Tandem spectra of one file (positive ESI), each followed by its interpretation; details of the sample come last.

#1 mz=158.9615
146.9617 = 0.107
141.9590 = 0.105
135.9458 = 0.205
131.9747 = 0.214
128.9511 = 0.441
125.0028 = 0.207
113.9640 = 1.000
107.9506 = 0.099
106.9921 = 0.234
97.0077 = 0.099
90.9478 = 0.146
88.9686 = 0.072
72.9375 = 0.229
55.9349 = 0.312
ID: Reads as inorganic or metal-containing ion. Retention 1.7 min.

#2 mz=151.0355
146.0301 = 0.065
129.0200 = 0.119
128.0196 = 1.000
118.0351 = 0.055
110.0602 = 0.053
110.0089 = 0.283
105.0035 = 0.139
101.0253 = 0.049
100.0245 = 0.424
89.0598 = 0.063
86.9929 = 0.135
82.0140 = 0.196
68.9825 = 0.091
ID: Likely magnesium adduct ion: MgC5H7N2O2+. Retention 1.8 min.

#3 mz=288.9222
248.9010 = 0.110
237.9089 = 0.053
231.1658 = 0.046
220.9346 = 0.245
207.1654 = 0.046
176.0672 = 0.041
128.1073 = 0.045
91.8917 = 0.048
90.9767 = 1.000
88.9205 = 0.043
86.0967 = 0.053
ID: Reads as inorganic or metal-containing ion. Retention 1.8 min.

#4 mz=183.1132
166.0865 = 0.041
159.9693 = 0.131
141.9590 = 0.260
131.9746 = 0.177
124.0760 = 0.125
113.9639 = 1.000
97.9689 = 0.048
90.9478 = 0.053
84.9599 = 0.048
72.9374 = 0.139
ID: Reads as inorganic or metal-containing ion. This scan alone may not settle the call. Retention 1.8 min.

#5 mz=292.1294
292.1295 = 0.176 C14H18N3O4+ precursor
275.1497 = 0.068
274.1191 = 0.060 C14H16N3O3+ loss of H2O
246.1237 = 0.104 C13H16N3O2+ loss of CH2O2
206.1012 = 0.113
205.0975 = 0.462 C11H13N2O2+ loss of C3H5NO2
189.0743 = 0.147
188.0710 = 1.000 C11H10NO2+
159.0916 = 0.073 C10H11N2+
147.0444 = 0.290 C9H7O2+
146.0602 = 0.093 C9H8NO+
132.0810 = 0.080 C9H10N+
130.0655 = 0.128 C9H8N+
60.0449 = 0.246 C2H6NO+
ID: Likely NC(CO)C(=O)NC(Cc1c[nH]c2ccccc12)C(=O)O or a close isomer (C14H17N3O4, [M+H]+). Class: Carboxylic acids and derivatives. Retention 1.8 min.
Chance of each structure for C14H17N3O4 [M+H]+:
- 75% NC(CO)C(=O)NC(Cc1c[nH]c2ccccc12)C(=O)O
- 25% something else

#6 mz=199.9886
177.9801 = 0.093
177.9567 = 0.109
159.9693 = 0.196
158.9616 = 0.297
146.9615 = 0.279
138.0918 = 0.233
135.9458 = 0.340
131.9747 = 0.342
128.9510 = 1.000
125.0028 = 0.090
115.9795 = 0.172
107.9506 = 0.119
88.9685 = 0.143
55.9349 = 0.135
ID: Reads as inorganic or metal-containing ion. Retention 1.8 min.

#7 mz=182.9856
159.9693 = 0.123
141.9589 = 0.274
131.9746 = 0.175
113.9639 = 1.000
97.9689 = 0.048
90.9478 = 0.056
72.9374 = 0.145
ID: Reads as inorganic or metal-containing ion. Retention 1.8 min.

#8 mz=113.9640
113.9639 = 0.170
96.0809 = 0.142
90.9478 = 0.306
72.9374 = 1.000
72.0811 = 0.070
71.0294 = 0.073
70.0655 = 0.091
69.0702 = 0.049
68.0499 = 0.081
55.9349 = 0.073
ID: Likely iron adduct ion: FeC2H4NO+. Retention 1.9 min.

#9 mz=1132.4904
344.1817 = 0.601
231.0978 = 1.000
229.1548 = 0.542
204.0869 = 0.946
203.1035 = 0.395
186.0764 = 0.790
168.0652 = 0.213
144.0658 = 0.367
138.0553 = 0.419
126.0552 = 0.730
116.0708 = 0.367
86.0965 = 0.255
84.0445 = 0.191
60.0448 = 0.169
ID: Fragments with one fitting formula: 144.0658 C6H10NO3+, 138.0553 C7H8NO2+, 126.0552 C6H8NO2+, 116.0708 C5H10NO2+, 86.0965 C5H12N+, 84.0445 C4H6NO+, 60.0448 C2H6NO+. Possible markers: 86.0965 (leucine or isoleucine immonium), 84.0445 (glutamate or glutamine fragment). No confident formula. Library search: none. Retention 1.9 min.

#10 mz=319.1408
302.1139 = 0.252 C15H16N3O4+ loss of NH3
286.0909 = 0.145
285.0867 = 0.257
284.1036 = 0.096 C15H14N3O3+ loss of H2O + NH3
260.1035 = 0.124 C13H14N3O3+ loss of C2H5NO
243.0768 = 0.129 C13H11N2O3+ loss of C2H8N2O
239.0813 = 0.076 C14H11N2O2+ loss of CH8N2O2
205.0976 = 0.184 C11H13N2O2+
189.0743 = 0.144
188.0710 = 1.000 C11H10NO2+
171.0917 = 0.076 C11H11N2+
146.0605 = 0.164 C9H8NO+
130.0655 = 0.391 C9H8N+
87.0554 = 0.154 C3H7N2O+
ID: Likely Asn-Trp, NC(=O)CC(N)C(=O)NC(Cc1c[nH]c2ccccc12)C(=O)O or a close isomer (C15H18N4O4, [M+H]+). Class: Carboxylic acids and derivatives. Retention 1.9 min.
Chance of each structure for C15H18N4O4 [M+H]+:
- 71% Asn-Trp, NC(=O)CC(N)C(=O)NC(Cc1c[nH]c2ccccc12)C(=O)O
- 29% something else

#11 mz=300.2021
284.1032 = 0.056
283.1750 = 0.282 C12H27O7+ loss of NH3
195.1235 = 0.044 C8H19O5+
177.1125 = 0.139
134.0896 = 0.045
133.0863 = 0.498 C6H13O3+
130.0654 = 0.077
116.0710 = 0.056
89.0598 = 1.000 C4H9O2+
70.0655 = 0.049
ID: [M+NH4]+ of C12H26O7; best candidate, uncertain: Hexaethylene glycol, OCCOCCOCCOCCOCCOCCO. Class: Organooxygen compounds. Retention 1.9 min.
Chance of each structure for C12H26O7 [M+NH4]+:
- 66% Hexaethylene glycol, OCCOCCOCCOCCOCCOCCO
- 34% something else

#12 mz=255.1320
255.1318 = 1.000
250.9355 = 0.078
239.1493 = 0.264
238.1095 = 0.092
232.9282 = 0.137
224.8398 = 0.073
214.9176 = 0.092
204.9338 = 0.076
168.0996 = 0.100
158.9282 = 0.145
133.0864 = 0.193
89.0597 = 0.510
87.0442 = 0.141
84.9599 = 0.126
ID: Tentative composition C10H20N2NaO4+. This scan alone may not settle the call. Retention 1.9 min.

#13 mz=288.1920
220.9344 = 0.175
217.1549 = 0.055 C10H21N2O3+ loss of C3H5NO
185.1291 = 0.204 C9H17N2O2+
171.1130 = 0.113 C8H15N2O2+
158.1371 = 0.096
157.1337 = 1.000 C8H17N2O+
143.1182 = 0.521 C7H15N2O+
128.1073 = 0.059 C7H14NO+
104.0707 = 0.124 C4H10NO2+
90.9767 = 0.446
87.0998 = 0.063
86.0965 = 0.994 C5H12N+
75.0556 = 0.068 C2H7N2O+
72.0810 = 0.064 C4H10N+
ID: C13H26N3O4+; most likely C13H25N3O4 as [M+H]+. No structure assigned. Retention 2.0 min.
Chance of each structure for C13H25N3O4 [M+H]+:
- 10% Gly-Ile-Val, CCC(C)C(NC(=O)CN)C(=O)NC(C(=O)O)C(C)C
- 6% Gly-Leu-Val, CC(C)CC(NC(=O)CN)C(=O)NC(C(=O)O)C(C)C
- 5% CCC(NC(=O)C(NC(=O)C(C)N)C(C)CC)C(=O)O (in silico)
- 79% something else

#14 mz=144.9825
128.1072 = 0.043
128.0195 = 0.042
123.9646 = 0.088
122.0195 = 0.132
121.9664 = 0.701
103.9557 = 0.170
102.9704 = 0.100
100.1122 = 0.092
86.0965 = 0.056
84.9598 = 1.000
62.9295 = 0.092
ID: Reads as inorganic or metal-containing ion. Retention 2.0 min.

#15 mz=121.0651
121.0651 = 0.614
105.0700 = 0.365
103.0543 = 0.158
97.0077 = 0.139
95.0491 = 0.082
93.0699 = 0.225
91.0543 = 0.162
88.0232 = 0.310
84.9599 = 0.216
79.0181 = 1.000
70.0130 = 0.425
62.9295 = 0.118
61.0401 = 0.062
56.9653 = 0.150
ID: Ion formula C8H9O+; adduct and structure open. Retention 2.0 min.

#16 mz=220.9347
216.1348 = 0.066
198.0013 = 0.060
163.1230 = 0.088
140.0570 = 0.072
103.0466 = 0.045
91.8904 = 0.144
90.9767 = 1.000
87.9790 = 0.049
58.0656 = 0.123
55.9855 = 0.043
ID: No confident formula. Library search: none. Retention 2.0 min.

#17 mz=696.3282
675.5432 = 0.048
530.3618 = 0.052
431.3434 = 0.053
407.8077 = 0.055
264.7533 = 0.051
185.0812 = 0.087 C9H13O4+
167.0708 = 0.063 C9H11O3+
161.0810 = 0.129 C7H13O4+
144.0740 = 0.086
143.0706 = 1.000 C7H11O3+
127.0391 = 0.048 C6H7O3+
101.0599 = 0.181 C5H9O2+
97.0286 = 0.116 C5H5O2+
85.0286 = 0.218 C4H5O2+
ID: Tentative composition C27H54NO19+. Retention 2.0 min.

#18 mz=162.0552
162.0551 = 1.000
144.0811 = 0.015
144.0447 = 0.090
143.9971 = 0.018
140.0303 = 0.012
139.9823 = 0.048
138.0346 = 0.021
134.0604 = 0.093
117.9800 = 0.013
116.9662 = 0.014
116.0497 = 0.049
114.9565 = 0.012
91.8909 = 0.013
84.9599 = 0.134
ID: Tentative composition C9H8NO2+. Retention 2.0 min.

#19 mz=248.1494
248.1492 = 0.239 C11H22NO5+ precursor
231.1126 = 0.074
230.1392 = 0.096 C11H20NO4+ loss of H2O
226.9532 = 0.062
226.9231 = 0.096
224.9276 = 0.225
188.0710 = 0.067
174.9004 = 0.071
118.0864 = 0.204 C5H12NO2+
101.0598 = 0.156 C5H9O2+
100.0758 = 1.000 C5H10NO+
91.8908 = 0.087
85.0650 = 0.063 C5H9O+
84.9598 = 0.087
ID: C11H22NO5+; most likely C11H21NO5 as [M+H]+. No structure assigned. This scan alone may not settle the call. Retention 2.0 min.

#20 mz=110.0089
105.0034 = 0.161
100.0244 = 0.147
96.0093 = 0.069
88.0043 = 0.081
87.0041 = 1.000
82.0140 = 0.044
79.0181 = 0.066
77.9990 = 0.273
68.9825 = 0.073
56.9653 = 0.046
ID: Likely magnesium adduct ion: MgC3H4NO2+. Retention 2.0 min.

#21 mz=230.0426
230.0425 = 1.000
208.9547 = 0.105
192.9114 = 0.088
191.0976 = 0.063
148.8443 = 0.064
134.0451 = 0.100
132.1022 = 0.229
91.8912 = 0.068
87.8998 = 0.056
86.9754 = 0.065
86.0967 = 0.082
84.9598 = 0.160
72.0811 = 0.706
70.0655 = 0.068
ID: Ion formula C10H9NNaO4+; adduct and structure open. Another ion of the same compound would help confirm this. Much of the strong signal is not assigned to this ion. Retention 2.0 min.

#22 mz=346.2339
328.2226 = 0.058 C16H30N3O4+ loss of H2O
233.1495 = 0.072 C10H21N2O4+
227.1756 = 0.154 C12H23N2O2+
215.1393 = 0.158 C10H19N2O3+
200.1846 = 0.054
199.1810 = 0.555 C11H23N2O+
104.0528 = 0.056
87.0998 = 0.063
86.0965 = 1.000 C5H12N+
70.0655 = 0.080 C4H8N+
ID: Tentatively Leu-Leu-Thr, CC(C)CC(N)C(=O)NC(CC(C)C)C(=O)NC(C(=O)O)C(C)O or a related isomer (C16H31N3O5, [M+H]+). Class: Polypeptides. Retention 2.0 min.

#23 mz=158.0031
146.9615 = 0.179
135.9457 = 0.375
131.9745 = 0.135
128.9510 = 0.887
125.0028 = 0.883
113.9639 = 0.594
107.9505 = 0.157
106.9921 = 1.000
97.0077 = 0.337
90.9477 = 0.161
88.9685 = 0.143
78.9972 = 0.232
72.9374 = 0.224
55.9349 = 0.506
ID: Reads as inorganic or metal-containing ion. This scan alone may not settle the call. Retention 2.0 min.

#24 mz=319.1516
319.1512 = 0.727 C14H19N6O3+ precursor
302.1256 = 0.455 C14H16N5O3+ loss of NH3
278.1331 = 0.174
277.1296 = 0.935 C13H17N4O3+ loss of CH2N2
274.1186 = 0.171
205.0975 = 0.319 C11H13N2O2+
188.0710 = 1.000 C11H10NO2+
146.0604 = 0.148 C9H8NO+
143.1182 = 0.149 C7H15N2O+
143.0454 = 0.146 C5H7N2O3+
132.0811 = 0.171 C9H10N+
130.0654 = 0.308 C9H8N+
88.0394 = 0.140 C3H6NO2+
86.0966 = 0.207 C5H12N+
ID: Tentative composition C14H19N6O3+. This scan alone may not settle the call. Retention 2.1 min.

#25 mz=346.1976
229.1183 = 0.133 C10H17N2O4+
203.0821 = 0.550
202.1274 = 0.129
201.1239 = 1.000 C9H17N2O3+
200.1400 = 0.080 C9H18N3O2+
157.0764 = 0.144 C10H9N2+
156.1020 = 0.117 C8H14NO2+
149.0600 = 0.209 C9H9O2+
141.1024 = 0.109 C7H13N2O+
134.0812 = 0.065 C5H12NO3+
86.0966 = 0.509 C5H12N+
85.0286 = 0.083 C4H5O2+
84.0809 = 0.080 C5H10N+
72.0811 = 0.095 C4H10N+
ID: C15H28N3O6+; most likely C15H27N3O6 as [M+H]+. No structure assigned. Retention 2.1 min.
Chance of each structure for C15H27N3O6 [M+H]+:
- 29% Leu-Asp-Val, CC(C)CC(N)C(=O)NC(CC(=O)O)C(=O)NC(C(=O)O)C(C)C
- 13% Asp-Leu-Val, CC(C)CC(NC(=O)C(N)CC(=O)O)C(=O)NC(C(=O)O)C(C)C
- 8% Asp-Ile-Val, CCC(C)C(NC(=O)C(N)CC(=O)O)C(=O)NC(C(=O)O)C(C)C
- 6% Ile-Asp-Val, CCC(C)C(N)C(=O)NC(CC(=O)O)C(=O)NC(C(=O)O)C(C)C
- 4% Val-Asp-Ile, CCC(C)C(NC(=O)C(CC(=O)O)NC(=O)C(N)C(C)C)C(=O)O
- 40% something else

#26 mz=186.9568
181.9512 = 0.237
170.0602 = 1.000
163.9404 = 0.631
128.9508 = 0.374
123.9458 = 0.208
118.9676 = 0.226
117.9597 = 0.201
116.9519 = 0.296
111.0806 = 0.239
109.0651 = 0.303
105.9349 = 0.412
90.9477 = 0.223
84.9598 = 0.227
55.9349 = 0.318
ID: Reads as inorganic or metal-containing ion. Retention 2.1 min.

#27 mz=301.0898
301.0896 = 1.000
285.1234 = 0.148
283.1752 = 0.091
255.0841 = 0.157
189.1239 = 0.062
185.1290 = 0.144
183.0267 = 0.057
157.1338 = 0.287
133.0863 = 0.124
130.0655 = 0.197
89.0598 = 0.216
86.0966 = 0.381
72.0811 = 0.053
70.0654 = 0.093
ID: Losses from the precursor: CH2O2 to 255.0841. Fragments with one fitting formula: 133.0863 C6H13O3+, 89.0598 C4H9O2+, 86.0966 C5H12N+, 72.0811 C4H10N+, 70.0654 C4H8N+. Possible markers: 133.0863 (polyethylene glycol unit), 89.0598 (polyethylene glycol unit), 86.0966 (leucine or isoleucine immonium). No confident formula. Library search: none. Retention 2.2 min.

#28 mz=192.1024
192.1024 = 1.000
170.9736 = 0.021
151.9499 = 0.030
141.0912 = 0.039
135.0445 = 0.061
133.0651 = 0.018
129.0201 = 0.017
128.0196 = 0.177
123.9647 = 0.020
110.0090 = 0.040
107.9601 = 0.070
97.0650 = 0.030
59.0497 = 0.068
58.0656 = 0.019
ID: Tentative composition C11H14NO2+. Another ion of the same compound would help confirm this. Retention 2.2 min.

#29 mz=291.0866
273.0759 = 0.080 C15H13O5+ loss of H2O
221.0955 = 0.224
207.0654 = 0.078 C11H11O4+ loss of C4H4O2
172.0970 = 0.111
165.0550 = 0.226 C9H9O3+
147.0441 = 0.069 C9H7O2+
140.0428 = 0.094
139.0394 = 1.000 C7H7O3+
132.0844 = 0.084
126.0917 = 0.160
123.0443 = 0.510 C7H7O2+
113.0600 = 0.072 C6H9O2+
86.0603 = 0.153
56.0500 = 0.471
ID: Tentatively epicatechin, Oc1cc(O)c2c(c1)OC(c1ccc(O)c(O)c1)C(O)C2 or a related isomer (C15H14O6, [M+H]+). Retention 2.3 min.
Chance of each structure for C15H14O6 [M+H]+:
- 33% epicatechin, Oc1cc(O)c2c(c1)OC(c1ccc(O)c(O)c1)C(O)C2
- 3% Robinetinidol, Oc1ccc2c(c1)OC(c1cc(O)c(O)c(O)c1)C(O)C2
- 64% something else

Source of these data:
Source: Homo sapiens
Acquired on: Q Exactive
Study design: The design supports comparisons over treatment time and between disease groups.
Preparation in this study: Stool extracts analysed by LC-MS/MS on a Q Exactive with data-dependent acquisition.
Material: feces
Clinical group: Crohn's disease
Time: week 4
Dataset: Untargeted Metabolomics Samples UCSD
Repository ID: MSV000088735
